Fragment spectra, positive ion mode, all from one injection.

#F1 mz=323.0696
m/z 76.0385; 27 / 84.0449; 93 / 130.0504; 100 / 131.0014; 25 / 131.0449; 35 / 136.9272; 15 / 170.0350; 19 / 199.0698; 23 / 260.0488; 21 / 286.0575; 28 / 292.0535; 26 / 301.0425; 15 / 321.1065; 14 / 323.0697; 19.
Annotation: Low-mass fragments fit 130.0504 C5H8NO3+, 84.0449 C4H6NO+. tR 126 s.

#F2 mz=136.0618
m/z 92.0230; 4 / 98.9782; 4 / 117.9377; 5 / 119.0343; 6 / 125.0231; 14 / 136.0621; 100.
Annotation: Mass differences fit NH3 to 119.0343. The ion is C5H6N5+. tR 133 s.

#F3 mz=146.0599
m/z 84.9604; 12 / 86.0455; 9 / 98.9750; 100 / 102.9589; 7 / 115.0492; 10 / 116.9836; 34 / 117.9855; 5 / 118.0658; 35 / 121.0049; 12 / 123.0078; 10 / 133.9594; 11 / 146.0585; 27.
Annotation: Mass differences fit CO to 118.0658. The ion is C9H8NO+. May be an in-source fragment. Some main peaks are unassigned, so the spectrum may be mixed. tR 153 s.

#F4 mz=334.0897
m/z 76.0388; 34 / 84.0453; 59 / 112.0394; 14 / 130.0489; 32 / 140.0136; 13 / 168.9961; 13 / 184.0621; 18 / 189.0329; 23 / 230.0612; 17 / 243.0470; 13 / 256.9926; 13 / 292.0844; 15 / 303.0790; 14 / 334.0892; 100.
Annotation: Low-mass fragments fit 112.0394 C5H6NO2+, 76.0388 C2H6NO2+. tR 184 s.

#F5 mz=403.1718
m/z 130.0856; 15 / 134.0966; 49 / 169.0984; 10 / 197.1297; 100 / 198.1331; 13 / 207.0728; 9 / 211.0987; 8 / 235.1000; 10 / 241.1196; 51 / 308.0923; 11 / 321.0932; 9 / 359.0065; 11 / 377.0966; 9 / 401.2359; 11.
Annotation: Mass differences fit C6H10O5 to 241.1196. Low-mass fragments fit 134.0966 C9H12N+. tR 191 s.

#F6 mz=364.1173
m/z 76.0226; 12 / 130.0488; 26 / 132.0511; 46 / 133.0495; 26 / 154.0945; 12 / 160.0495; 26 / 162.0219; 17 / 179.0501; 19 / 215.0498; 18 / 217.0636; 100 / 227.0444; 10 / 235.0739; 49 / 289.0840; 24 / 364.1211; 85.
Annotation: Mass differences fit C2H5NO2 to 289.0840, C5H7NO3 to 235.0739. tR 192 s.

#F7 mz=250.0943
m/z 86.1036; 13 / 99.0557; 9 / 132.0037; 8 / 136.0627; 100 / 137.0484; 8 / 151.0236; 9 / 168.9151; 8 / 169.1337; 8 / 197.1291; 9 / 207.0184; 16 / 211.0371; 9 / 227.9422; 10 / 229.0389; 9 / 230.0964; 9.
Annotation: Low-mass fragments fit 169.1337 C9H17N2O+, 99.0557 C4H7N2O+. tR 193 s.

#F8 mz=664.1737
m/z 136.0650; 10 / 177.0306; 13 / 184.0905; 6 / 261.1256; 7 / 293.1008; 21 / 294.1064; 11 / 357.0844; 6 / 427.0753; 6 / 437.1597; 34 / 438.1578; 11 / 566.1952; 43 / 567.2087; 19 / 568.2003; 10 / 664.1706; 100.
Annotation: Mass differences fit H3PO4 to 566.1952. tR 200 s.

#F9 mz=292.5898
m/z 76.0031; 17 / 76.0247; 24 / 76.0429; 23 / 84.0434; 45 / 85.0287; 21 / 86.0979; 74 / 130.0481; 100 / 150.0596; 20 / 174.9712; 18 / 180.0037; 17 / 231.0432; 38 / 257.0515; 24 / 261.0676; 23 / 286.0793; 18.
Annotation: Low-mass fragments fit 85.0287 C4H5O2+. tR 201 s.

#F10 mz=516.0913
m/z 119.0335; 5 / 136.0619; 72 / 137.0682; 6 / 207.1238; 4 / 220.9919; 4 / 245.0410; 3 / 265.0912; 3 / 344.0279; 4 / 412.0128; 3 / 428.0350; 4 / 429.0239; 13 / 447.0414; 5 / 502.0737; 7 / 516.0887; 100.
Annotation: Ion C14H24N5O12P2+, likely [M+H]+ of C14H23N5O12P2; structure open. tR 201 s.
Ranked candidates for C14H23N5O12P2 [M+H]+: CC(O)C(O)COP(=O)(O)OP(=O)(O)OCC1OC(n2cnc3c(N)ncnc32)C(O)C1O (50%) | none of these (50%)

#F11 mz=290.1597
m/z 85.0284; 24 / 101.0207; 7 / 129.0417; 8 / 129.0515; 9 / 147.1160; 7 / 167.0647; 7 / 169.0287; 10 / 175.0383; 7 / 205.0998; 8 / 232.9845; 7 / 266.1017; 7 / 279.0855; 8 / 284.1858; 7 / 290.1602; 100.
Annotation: Low-mass fragments fit 85.0284 C4H5O2+. tR 204 s.

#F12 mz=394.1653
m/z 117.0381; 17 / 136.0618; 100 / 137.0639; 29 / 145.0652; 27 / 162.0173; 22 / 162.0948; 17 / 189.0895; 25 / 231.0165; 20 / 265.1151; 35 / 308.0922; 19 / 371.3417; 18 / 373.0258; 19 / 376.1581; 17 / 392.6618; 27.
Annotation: Low-mass fragments fit 136.0618 C5H6N5+. tR 207 s.

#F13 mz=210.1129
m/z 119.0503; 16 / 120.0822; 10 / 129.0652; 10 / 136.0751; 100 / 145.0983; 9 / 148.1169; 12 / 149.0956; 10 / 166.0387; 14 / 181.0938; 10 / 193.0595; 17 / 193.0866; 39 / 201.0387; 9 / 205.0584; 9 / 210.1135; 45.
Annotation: Mass differences fit NH3 to 193.0866, C3H9NO2 to 119.0503. Ion C11H16NO3+, likely [M+H]+ of C11H15NO3; structure open. tR 211 s.
Ranked candidates for C11H15NO3 [M+H]+: Tyrosine ethyl ester, CCOC(=O)C(N)Cc1ccc(O)cc1 (36%) | none of these (64%)

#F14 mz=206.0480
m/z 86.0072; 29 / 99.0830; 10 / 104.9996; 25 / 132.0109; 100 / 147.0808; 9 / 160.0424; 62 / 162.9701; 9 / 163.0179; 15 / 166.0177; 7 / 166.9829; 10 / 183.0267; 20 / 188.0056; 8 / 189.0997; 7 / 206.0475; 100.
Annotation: Mass differences fit CH2O2 to 160.0424. Tentatively Telmesteine, CCOC(=O)N1CSCC1C(=O)O (C7H11NO4S, [M+H]+). Likely class: Carboxylic acids and derivatives. tR 215 s.
Ranked candidates for C7H11NO4S [M+H]+: Telmesteine, CCOC(=O)N1CSCC1C(=O)O (56%) | 2-ethoxycarbonyl-1,3-thiazolidine-4-carboxylic acid, CCOC(=O)C1NC(C(=O)O)CS1 (4%) | none of these (40%)

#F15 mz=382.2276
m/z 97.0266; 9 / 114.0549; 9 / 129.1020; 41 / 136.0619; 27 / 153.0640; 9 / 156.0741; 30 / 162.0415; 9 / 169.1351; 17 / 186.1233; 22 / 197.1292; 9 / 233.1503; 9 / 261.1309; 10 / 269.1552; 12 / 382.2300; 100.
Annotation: Low-mass fragments fit 136.0619 C5H6N5+, 114.0549 C5H8NO2+. tR 217 s.

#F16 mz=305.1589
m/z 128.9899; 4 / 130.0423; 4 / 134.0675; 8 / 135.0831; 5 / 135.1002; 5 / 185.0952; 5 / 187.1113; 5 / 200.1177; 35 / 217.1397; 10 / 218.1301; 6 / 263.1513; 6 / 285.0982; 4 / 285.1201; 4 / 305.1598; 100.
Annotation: Unassigned. tR 219 s.

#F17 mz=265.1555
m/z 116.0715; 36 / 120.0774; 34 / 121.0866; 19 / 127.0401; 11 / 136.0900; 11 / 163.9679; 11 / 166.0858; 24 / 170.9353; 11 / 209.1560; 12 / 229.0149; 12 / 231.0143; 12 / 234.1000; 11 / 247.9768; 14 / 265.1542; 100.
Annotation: Best ion formula, uncertain: C14H21N2O3+. tR 220 s.

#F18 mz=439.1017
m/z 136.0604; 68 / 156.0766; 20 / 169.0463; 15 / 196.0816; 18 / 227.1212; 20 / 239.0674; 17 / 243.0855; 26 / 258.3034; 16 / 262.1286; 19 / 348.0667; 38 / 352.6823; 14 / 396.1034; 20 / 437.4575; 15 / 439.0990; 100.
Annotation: Low-mass fragments fit 156.0766 C6H10N3O2+. tR 220 s.

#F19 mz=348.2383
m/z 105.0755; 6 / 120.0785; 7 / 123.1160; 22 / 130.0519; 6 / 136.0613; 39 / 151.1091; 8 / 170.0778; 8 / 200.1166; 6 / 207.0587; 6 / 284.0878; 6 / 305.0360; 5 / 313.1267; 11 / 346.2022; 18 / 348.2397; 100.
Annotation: No annotation. tR 221 s.

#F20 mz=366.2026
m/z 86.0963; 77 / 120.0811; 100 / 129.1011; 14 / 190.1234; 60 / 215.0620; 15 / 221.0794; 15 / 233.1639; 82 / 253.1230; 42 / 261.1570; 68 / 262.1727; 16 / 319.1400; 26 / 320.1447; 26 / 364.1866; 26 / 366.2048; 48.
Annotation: Best ion formula, uncertain: C18H28N3O5+. tR 222 s.
Ranked candidates for C18H27N3O5 [M+H]+: Leu-Phe-Ser, CC(C)CC(N)C(=O)NC(Cc1ccccc1)C(=O)NC(CO)C(=O)O (14%) | Ile-Phe-Ser, CCC(C)C(N)C(=O)NC(Cc1ccccc1)C(=O)NC(CO)C(=O)O (12%) | Leu-Ser-Phe, CC(C)CC(N)C(=O)NC(CO)C(=O)NC(Cc1ccccc1)C(=O)O (11%) | Phe-Leu-Ser, CC(C)CC(NC(=O)C(N)Cc1ccccc1)C(=O)NC(CO)C(=O)O (8%) | Phe-Ile-Ser, CCC(C)C(NC(=O)C(N)Cc1ccccc1)C(=O)NC(CO)C(=O)O (8%) | none of these (47%)

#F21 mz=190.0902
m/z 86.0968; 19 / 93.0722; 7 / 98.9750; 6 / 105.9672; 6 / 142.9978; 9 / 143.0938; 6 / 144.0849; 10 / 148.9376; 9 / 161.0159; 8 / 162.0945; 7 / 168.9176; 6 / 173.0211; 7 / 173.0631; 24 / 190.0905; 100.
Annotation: Mass differences fit NH3 to 173.0631, CO to 162.0945, CH2O2 to 144.0849. Ion C8H16NO2S+, likely [M+H]+ of C8H15NO2S; structure open. tR 223 s.

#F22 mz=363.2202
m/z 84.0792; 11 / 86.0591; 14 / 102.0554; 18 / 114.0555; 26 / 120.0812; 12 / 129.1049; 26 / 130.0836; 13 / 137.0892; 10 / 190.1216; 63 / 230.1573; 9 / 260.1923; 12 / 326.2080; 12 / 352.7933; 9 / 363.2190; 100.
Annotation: Low-mass fragments fit 120.0812 C8H10N+, 114.0555 C5H8NO2+, 102.0554 C4H8NO2+. tR 224 s.

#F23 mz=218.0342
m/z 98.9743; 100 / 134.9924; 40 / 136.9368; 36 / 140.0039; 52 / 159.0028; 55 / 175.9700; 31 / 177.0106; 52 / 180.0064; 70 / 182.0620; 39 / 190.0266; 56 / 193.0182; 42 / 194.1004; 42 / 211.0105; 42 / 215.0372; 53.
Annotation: Not annotated. tR 225 s.

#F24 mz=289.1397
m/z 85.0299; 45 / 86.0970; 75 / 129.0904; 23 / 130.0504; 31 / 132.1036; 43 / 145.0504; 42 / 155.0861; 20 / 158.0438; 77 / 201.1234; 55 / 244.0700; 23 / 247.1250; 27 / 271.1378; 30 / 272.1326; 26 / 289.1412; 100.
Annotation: Best ion formula, uncertain: C12H21N2O6+. tR 227 s.

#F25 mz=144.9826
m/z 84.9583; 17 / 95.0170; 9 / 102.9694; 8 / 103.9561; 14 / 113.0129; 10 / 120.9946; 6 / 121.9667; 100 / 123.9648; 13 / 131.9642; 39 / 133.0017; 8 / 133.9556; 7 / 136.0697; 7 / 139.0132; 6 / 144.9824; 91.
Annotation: Likely inorganic or metal-containing ion. tR 230 s.

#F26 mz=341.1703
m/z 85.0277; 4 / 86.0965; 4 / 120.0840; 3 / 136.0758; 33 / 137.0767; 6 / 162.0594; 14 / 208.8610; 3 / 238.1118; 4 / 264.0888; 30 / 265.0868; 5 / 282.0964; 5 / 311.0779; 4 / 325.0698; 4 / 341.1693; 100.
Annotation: Mass differences fit C3H9N to 282.0964. Low-mass fragments fit 136.0758 C8H10NO+, 86.0965 C5H12N+, 85.0277 C4H5O2+. tR 230 s.

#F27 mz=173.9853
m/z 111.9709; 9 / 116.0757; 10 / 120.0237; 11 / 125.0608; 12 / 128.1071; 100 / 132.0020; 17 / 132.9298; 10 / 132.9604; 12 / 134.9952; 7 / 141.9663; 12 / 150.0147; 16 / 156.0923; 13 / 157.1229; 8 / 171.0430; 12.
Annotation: Unassigned. tR 232 s.

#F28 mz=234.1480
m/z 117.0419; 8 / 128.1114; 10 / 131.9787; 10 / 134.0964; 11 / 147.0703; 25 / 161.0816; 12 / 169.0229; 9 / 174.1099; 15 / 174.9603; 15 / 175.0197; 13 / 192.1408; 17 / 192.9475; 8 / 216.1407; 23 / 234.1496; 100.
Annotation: Best ion formula, uncertain: C14H20NO2+. The call may need more than this one scan. tR 236 s.

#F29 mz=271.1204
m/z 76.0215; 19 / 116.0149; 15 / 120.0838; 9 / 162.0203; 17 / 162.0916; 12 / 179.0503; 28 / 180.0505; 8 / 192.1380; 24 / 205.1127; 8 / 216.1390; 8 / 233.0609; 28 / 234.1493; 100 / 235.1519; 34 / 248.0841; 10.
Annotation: Not annotated. tR 237 s.

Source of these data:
Organism or sample type: Mus musculus
MS platform: Bruker impact HD (Q-TOF)
Study design: Maternal and fetal metabolites of pregnant mice at embryonic day 16.5 were profiled by LC-MS.
Run details: time: embryonic day 16.5
Study: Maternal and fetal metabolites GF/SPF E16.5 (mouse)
